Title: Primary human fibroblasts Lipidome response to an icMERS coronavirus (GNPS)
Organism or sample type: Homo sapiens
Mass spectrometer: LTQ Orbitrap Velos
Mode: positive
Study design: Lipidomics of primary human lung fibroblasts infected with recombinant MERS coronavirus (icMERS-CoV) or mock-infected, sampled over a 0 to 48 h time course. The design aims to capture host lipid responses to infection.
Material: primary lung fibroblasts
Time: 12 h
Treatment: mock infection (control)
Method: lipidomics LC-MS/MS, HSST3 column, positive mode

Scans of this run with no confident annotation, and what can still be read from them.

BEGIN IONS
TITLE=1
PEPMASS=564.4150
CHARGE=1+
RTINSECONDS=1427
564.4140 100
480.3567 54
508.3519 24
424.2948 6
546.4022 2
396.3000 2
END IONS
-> Tentative composition C35H54N3O3+. Estimated probability 0.52.
Peak formulas, by exact mass: 424.2948: C26H38N3O2+ | 480.3567: C30H46N3O2+ | 508.3519: C31H46N3O3+ | 564.4140: precursor

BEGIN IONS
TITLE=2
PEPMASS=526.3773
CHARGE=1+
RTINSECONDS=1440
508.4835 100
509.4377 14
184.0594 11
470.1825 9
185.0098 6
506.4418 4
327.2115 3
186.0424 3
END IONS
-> Tentative composition C26H55NO7P+. What was isolated is the M+2 isotope of that ion.

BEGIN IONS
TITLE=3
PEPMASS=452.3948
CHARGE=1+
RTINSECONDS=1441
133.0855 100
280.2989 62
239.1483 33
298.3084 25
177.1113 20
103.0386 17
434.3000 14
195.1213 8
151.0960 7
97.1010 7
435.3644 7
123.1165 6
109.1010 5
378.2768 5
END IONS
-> Tentatively CCCCCCCCCCCCCCOCCOCCOCCOCCOCCO or a related isomer (C24H50O6, [M+NH4]+). Estimated probability 0.70.
Peak formulas, by exact mass: 97.1010: C7H13+ | 103.0386: C4H7O3+ | 109.1010: C8H13+ | 123.1165: C9H15+ | 151.0960: C6H15O4+ | 195.1213: C8H19O5+ | 239.1483: C10H23O6+ | 435.3644: C24H51O6+
Structure candidates for C24H50O6 [M+NH4]+, most likely first: CCCCCCCCCCCCCCOCCOCCOCCOCCOCCO (0.70) | other (0.30)

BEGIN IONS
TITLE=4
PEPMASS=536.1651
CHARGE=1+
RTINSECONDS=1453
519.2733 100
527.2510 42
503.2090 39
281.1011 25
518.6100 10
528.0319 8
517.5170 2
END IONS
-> Likely siloxane background ion. This scan alone may not settle the call. Estimated probability 0.93.

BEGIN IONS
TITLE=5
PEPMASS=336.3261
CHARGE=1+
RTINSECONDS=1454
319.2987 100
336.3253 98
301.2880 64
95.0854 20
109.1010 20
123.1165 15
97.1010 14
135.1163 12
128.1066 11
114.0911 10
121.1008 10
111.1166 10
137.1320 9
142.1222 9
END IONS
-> Tentatively the lipid FA 22:2 amide (C22H41NO, [M+H]+). Estimated probability 0.81.
Peak formulas, by exact mass: 95.0854: C7H11+ | 97.1010: C7H13+ | 109.1010: C8H13+ | 111.1166: C8H15+ | 114.0911: C6H12NO+ | 121.1008: C9H13+ | 123.1165: C9H15+ | 128.1066: C7H14NO+ | 135.1163: C10H15+ | 137.1320: C10H17+ | 142.1222: C8H16NO+ | 301.2880: C22H37+ | 319.2987: C22H39O+ | 336.3253: precursor

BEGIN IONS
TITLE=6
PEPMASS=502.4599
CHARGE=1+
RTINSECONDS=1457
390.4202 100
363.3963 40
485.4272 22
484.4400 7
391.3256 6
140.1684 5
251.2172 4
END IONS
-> Formula candidates: C33H60NO2+ 0.44.

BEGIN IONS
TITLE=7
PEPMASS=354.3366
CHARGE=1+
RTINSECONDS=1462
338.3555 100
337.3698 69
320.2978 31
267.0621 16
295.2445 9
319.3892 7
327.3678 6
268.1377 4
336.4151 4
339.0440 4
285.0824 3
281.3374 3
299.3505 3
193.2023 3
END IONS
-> Tentative composition C22H44NO2+. This scan alone may not settle the call. Much of the strong signal is not assigned to this ion.

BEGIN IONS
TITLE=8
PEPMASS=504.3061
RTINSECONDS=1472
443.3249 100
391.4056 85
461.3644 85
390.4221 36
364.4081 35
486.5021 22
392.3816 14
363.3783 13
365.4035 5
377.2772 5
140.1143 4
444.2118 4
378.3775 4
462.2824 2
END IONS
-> Tentative composition C23H48NNaO7P+. This scan alone may not settle the call.
